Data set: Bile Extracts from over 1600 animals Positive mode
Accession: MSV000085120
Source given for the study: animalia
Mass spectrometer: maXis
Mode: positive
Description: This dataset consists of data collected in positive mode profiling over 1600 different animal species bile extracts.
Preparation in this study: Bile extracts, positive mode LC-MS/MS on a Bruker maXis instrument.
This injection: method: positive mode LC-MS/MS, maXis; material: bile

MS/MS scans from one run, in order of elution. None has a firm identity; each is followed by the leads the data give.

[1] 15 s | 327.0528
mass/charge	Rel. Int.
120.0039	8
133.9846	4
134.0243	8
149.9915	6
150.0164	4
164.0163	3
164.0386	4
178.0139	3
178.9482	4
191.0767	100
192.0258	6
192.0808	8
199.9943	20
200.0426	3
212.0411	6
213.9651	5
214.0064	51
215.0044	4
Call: Ranked ion formulas (unconfirmed): C14H11F3N2O2P+, score 0.61. The first would be C14H10F3N2O2P as [M+H]+. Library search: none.

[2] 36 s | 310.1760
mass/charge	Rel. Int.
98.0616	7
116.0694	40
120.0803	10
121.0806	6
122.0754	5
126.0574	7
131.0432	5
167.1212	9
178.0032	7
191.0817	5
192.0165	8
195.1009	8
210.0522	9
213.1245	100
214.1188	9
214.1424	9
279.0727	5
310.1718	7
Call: By mass alone: 116.0694 C5H10NO2+. Ranked ion formulas (unconfirmed): C15H24N3O4+, score 0.27. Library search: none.

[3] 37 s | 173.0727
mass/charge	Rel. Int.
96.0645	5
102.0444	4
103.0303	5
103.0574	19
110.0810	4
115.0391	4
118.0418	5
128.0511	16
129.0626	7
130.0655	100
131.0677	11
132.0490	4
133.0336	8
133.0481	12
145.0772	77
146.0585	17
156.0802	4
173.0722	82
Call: Mass differences fit CO to 145.0772, CH3NO to 128.0511. By mass alone: 130.0655 C9H8N+. No confident formula. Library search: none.

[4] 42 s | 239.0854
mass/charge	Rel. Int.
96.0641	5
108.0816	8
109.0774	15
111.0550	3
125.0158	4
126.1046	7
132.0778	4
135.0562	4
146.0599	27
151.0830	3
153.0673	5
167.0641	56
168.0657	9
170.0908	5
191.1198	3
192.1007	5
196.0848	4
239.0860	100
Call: By mass alone: 109.0774 C6H9N2+, 108.0816 C7H10N+. Ranked ion formulas (unconfirmed): C11H15N2O2S+, score 0.08. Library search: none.

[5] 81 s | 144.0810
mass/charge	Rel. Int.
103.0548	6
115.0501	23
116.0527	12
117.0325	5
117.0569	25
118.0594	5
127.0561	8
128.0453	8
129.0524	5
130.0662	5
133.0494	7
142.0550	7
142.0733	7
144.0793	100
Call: Composition C10H10N+; not identified further.

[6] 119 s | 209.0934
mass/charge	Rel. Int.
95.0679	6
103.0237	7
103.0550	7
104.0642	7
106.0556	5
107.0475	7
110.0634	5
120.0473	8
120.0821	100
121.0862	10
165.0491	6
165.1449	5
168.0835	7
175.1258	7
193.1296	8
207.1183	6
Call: C10H13N2O3+; most likely C10H12N2O3 as [M+H]+. No structure assigned. Class: Carboxylic acids and derivatives. This scan alone may not settle the call. Confidence 0.88.
Annotated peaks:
- 120.0821 C8H10N+ loss of C2H3NO3
- 107.0475 C7H7O+
- 103.0550 C8H7+
Structure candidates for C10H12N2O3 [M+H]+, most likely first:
- N-carbamoylphenylalanine, NC(=O)NC(Cc1ccccc1)C(=O)O 0.37
- something else 0.63

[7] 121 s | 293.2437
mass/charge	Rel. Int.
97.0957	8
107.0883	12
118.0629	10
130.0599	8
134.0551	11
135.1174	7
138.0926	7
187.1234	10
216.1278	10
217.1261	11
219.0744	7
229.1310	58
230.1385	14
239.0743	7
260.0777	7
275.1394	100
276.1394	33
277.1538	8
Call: No confident formula. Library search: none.

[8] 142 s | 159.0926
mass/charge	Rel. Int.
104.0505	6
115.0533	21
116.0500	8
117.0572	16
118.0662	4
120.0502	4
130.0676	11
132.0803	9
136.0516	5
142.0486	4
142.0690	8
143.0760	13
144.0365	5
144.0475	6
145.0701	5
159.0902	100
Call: C10H11N2+; most likely C10H10N2 as [M+H]+. No structure assigned. Confidence 0.89.
Annotated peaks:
- 159.0902 precursor
- 132.0803 C9H10N+ loss of HCN
- 118.0662 C8H8N+ loss of C2H3N
- 116.0500 C8H6N+ loss of C2H5N
- 115.0533 C9H7+ loss of CH4N2
- 104.0505 C7H6N+ loss of C3H5N
Structure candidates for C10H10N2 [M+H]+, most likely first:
- 1,2,3,4-tetrahydropyrrolo[2,3-b]indole, c1ccc2c3c([nH]c2c1)NCC3 0.39
- 3-(aziridin-2-yl)-1H-indole, c1ccc2c(C3CN3)c[nH]c2c1 0.10
- 2-(1H-indol-3-yl)ethanimine, N=CCc1c[nH]c2ccccc12 0.06
- something else 0.45
